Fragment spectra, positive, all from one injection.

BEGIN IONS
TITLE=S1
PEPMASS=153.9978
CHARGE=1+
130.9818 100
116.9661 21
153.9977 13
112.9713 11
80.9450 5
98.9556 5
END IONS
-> Likely inorganic or metal-containing ion. Observed at 0.7 min.

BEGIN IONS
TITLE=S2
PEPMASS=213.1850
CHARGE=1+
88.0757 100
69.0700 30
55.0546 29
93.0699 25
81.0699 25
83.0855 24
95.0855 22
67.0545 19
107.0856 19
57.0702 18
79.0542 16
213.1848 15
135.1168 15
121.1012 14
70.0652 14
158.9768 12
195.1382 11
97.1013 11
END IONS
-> Low-mass fragments fit 97.1013 C7H13+, 95.0855 C7H11+, 83.0855 C6H11+, 81.0699 C6H9+, 69.0700 C5H9+, 67.0545 C5H7+, 57.0702 C4H9+, 55.0546 C4H7+. Observed at 0.9 min.

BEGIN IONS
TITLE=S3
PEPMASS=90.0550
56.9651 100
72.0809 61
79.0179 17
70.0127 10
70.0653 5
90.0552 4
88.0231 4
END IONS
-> Ion formula C3H8NO2+; adduct and structure open. Much of the strong signal is not assigned to this ion. Observed at 0.8 min.

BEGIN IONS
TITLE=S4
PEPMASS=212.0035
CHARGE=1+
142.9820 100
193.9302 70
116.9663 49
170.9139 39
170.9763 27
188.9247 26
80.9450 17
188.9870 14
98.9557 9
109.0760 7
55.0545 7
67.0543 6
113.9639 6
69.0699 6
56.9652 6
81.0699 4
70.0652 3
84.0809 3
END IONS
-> Likely inorganic or metal-containing ion. A better scan would help confirm this. Observed at 0.8 min.

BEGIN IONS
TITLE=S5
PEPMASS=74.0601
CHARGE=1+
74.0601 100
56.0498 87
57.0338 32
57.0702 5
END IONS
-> C3H8NO+; most likely C3H7NO as [M+H]+. No structure assigned. Observed at 0.7 min.
Possible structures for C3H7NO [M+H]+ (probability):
- Aminoacetone, CC(=O)CN 0.16
- none of these 0.84
Peak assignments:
- 74.0601 = C3H8NO+ precursor
- 57.0338 = C3H5O+ (loss of NH3)
- 56.0498 = C3H6N+ (loss of H2O)

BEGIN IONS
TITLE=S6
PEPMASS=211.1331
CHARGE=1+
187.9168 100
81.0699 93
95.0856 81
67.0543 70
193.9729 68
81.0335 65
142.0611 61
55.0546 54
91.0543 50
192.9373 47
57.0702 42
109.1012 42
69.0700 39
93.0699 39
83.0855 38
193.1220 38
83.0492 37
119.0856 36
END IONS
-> Precursor loses H2O to 193.1220. Low-mass fragments fit 142.0611 C5H8N3O2+, 119.0856 C9H11+, 109.1012 C8H13+, 95.0856 C7H11+, 93.0699 C7H9+, 91.0543 C7H7+, 83.0855 C6H11+, 83.0492 C5H7O+, 81.0699 C6H9+, 81.0335 C5H5O+, 69.0700 C5H9+, 67.0543 C5H7+, 57.0702 C4H9+, 55.0546 C4H7+. Observed at 0.7 min.

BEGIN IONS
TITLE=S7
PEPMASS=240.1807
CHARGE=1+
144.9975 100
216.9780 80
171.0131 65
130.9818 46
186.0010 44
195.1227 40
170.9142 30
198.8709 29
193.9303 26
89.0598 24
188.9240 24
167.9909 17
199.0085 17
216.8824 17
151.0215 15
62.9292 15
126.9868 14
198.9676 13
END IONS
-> Ion formula probably C10H26NO5+. The call may need more than this one scan. Much of the strong signal is not assigned to this ion. Observed at 0.6 min.

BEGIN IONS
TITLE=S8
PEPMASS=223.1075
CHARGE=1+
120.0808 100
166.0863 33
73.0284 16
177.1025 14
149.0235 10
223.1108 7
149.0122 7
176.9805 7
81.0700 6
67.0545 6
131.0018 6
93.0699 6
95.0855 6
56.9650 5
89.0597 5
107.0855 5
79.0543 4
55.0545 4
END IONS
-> [M+H]+ of C11H14N2O3; probably Glycyl-phenylalanine, NCC(=O)NC(Cc1ccccc1)C(=O)O or a near isomer. Observed at 0.9 min.
Possible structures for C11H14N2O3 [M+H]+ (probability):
- Glycyl-phenylalanine, NCC(=O)NC(Cc1ccccc1)C(=O)O 0.84
- none of these 0.16
Peak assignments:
- 177.1025 = C10H13N2O+ (loss of CH2O2)
- 166.0863 = C9H12NO2+ (loss of C2H3NO)
- 149.0235 = C8H5O3+ (loss of C3H10N2)
- 120.0808 = C8H10N+ (loss of C3H5NO3)
- 107.0855 = C8H11+ (loss of C3H4N2O3)
- 95.0855 = C7H11+ (loss of C4H4N2O3)
- 93.0699 = C7H9+ (loss of C4H6N2O3)
- 81.0700 = C6H9+ (loss of C5H6N2O3)
- 79.0543 = C6H7+ (loss of C5H8N2O3)
- 73.0284 = C3H5O2+ (loss of C8H10N2O)
- 67.0545 = C5H7+ (loss of C6H8N2O3)
- 55.0545 = C4H7+ (loss of C7H8N2O3)

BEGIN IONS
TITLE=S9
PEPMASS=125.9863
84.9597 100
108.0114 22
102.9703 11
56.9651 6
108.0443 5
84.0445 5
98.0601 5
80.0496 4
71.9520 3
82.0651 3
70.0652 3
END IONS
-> Likely calcium adduct ion: CaC3H4NO2+. Observed at 0.8 min.

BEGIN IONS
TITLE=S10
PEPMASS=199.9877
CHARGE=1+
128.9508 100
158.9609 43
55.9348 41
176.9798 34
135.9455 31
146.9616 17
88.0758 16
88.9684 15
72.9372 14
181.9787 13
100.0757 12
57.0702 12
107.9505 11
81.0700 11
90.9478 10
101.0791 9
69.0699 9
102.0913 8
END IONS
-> Likely inorganic or metal-containing ion. Observed at 0.7 min.

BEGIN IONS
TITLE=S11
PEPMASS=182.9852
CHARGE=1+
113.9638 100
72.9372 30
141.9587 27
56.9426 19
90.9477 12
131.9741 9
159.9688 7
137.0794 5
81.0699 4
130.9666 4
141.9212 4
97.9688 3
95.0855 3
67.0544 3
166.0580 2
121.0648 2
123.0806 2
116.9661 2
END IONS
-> Likely inorganic or metal-containing ion. Observed at 0.7 min.

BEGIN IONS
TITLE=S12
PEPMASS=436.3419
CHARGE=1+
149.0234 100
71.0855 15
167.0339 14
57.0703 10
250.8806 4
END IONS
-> C26H46NO4+; most likely C26H42O4 as [M+NH4]+. No structure assigned. Class: Benzene and substituted derivatives. Observed at 0.9 min.
Possible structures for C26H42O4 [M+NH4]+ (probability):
- Dinonyl phthalate, CCCCCCCCCOC(=O)c1ccccc1C(=O)OCCCCCCCCC 0.11
- Octyl decyl phthalate, CCCCCCCCCCOC(=O)c1ccccc1C(=O)OCCCCCCCC 0.05
- 1-O-heptyl 2-O-undecyl benzene-1,2-dicarboxylate, CCCCCCCCCCCOC(=O)c1ccccc1C(=O)OCCCCCCC 0.04
- bis(2-ethylheptyl) benzene-1,2-dicarboxylate, CCCCCC(CC)COC(=O)c1ccccc1C(=O)OCC(CC)CCCCC 0.03
- none of these 0.77
Peak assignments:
- 167.0339 = C8H7O4+
- 149.0234 = C8H5O3+
- 71.0855 = C5H11+
- 57.0703 = C4H9+

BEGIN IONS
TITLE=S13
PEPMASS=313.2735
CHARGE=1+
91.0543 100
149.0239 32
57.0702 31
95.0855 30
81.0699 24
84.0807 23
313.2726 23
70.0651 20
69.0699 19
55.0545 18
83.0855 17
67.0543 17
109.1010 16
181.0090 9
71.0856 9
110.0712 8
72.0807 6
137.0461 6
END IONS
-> Low-mass fragments fit 110.0712 C5H8N3+, 109.1010 C8H13+, 95.0855 C7H11+, 91.0543 C7H7+, 84.0807 C5H10N+, 83.0855 C6H11+, 81.0699 C6H9+, 72.0807 C4H10N+, 71.0856 C5H11+, 70.0651 C4H8N+, 69.0699 C5H9+, 67.0543 C5H7+, 57.0702 C4H9+, 55.0545 C4H7+. Observed at 0.7 min.

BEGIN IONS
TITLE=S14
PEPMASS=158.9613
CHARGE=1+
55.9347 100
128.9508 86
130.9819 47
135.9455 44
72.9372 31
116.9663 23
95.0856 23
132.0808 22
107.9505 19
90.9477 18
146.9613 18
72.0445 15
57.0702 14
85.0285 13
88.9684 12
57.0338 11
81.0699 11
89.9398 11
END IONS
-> Likely inorganic or metal-containing ion. Observed at 0.7 min.

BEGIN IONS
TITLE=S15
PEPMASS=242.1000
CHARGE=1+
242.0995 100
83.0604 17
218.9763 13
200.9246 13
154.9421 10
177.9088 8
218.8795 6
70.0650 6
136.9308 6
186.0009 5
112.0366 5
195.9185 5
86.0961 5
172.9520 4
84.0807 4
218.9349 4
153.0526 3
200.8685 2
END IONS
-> Ion formula C9H17NNaO5+; adduct and structure open. Observed at 0.6 min.

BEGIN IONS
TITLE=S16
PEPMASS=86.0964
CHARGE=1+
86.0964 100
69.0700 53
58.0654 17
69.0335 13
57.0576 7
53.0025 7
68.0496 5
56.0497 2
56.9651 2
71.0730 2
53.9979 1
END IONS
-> C5H12N+; most likely C5H11N as [M+H]+. No structure assigned. Observed at 0.6 min.
Possible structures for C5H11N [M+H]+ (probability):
- pentan-2-imine, CCCC(C)=N 0.09
- Piperidine, C1CCNCC1 0.06
- 2-methylbutan-1-imine, CCC(C)C=N 0.03
- none of these 0.82
Peak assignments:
- 86.0964 = C5H12N+ precursor
- 69.0700 = C5H9+ (loss of NH3)
- 58.0654 = C3H8N+ (loss of C2H4)
- 56.0497 = C3H6N+ (loss of C2H6)

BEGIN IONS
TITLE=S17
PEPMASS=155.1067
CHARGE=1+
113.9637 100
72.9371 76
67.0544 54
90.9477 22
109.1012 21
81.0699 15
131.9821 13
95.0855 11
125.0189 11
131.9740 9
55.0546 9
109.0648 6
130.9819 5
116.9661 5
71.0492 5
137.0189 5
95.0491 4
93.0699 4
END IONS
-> C9H15O2+; most likely C9H14O2 as [M+H]+. No structure assigned. Much of the strong signal is not assigned to this ion. Observed at 0.8 min.

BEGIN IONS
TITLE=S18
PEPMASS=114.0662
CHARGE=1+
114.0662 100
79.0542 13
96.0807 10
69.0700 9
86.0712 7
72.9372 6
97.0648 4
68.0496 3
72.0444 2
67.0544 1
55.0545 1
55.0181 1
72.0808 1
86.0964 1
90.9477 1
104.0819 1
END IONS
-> Ion formula C4H8N3O+; adduct and structure open. Observed at 0.6 min.

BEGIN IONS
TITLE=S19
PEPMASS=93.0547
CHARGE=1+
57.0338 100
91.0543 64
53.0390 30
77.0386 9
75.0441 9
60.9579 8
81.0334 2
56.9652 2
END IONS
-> [M+H]+ of C3H8O3, probably Glycerol, OCC(O)CO. Observed at 0.6 min.
Possible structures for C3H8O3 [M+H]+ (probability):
- Glycerol, OCC(O)CO 0.70
- none of these 0.30
Peak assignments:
- 75.0441 = C3H7O2+ (loss of H2O)
- 57.0338 = C3H5O+ (loss of 2 H2O)

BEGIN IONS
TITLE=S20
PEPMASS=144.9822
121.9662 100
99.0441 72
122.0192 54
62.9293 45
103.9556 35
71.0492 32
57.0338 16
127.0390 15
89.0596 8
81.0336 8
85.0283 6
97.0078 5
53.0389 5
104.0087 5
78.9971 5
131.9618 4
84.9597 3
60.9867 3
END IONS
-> Likely inorganic or metal-containing ion. A better scan would help confirm this. Observed at 0.8 min.

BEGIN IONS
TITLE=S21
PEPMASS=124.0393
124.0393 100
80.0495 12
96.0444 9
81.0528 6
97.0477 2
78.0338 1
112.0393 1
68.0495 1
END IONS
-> [M+H]+ of C6H5NO2, probably nicotinic acid, O=C(O)c1cccnc1. Class: Pyridines and derivatives. Observed at 0.6 min.
Possible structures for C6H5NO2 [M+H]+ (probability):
- nicotinic acid, O=C(O)c1cccnc1 0.84
- none of these 0.16
Peak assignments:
- 124.0393 = C6H6NO2+ precursor
- 96.0444 = C5H6NO+ (loss of CO)
- 80.0495 = C5H6N+ (loss of CO2)
- 78.0338 = C5H4N+ (loss of CH2O2)
- 68.0495 = C4H6N+ (loss of C2O2)

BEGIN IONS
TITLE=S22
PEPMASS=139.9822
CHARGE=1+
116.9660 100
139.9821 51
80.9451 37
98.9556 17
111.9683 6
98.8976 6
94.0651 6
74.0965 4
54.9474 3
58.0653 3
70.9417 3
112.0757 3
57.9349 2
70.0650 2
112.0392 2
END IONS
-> Likely inorganic or metal-containing ion. Observed at 0.7 min.

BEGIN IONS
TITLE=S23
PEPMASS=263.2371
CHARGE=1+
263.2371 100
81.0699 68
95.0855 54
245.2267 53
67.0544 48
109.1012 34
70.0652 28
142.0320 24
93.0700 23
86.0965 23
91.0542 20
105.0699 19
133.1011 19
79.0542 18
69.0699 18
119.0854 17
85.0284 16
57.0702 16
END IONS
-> Precursor loses H2O to 245.2267. Low-mass fragments fit 133.1011 C10H13+, 119.0854 C9H11+, 109.1012 C8H13+, 105.0699 C8H9+, 95.0855 C7H11+, 93.0700 C7H9+, 91.0542 C7H7+, 81.0699 C6H9+, 79.0542 C6H7+, 69.0699 C5H9+, 67.0544 C5H7+, 57.0702 C4H9+. Observed at 0.6 min.

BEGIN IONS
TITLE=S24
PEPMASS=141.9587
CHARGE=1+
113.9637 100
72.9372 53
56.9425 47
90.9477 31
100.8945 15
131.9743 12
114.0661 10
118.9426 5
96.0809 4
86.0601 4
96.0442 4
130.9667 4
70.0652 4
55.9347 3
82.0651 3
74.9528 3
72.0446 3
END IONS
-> Likely inorganic or metal-containing ion. Observed at 0.6 min.

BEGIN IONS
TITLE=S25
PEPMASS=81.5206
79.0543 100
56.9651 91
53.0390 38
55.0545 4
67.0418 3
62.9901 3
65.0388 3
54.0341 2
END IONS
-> No confident match or formula. Observed at 0.8 min.

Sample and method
Organism: Mus musculus
MS platform: Q Exactive
Preparation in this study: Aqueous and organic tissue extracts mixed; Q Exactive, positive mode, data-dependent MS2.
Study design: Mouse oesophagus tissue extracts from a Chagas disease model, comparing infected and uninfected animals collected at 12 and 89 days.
This injection: material: oesophagus tissue; extract: aqueous and organic extracts mixed; method: Q Exactive, positive mode, ddMS2
Title: Mice GIMap Oesophagus Positive
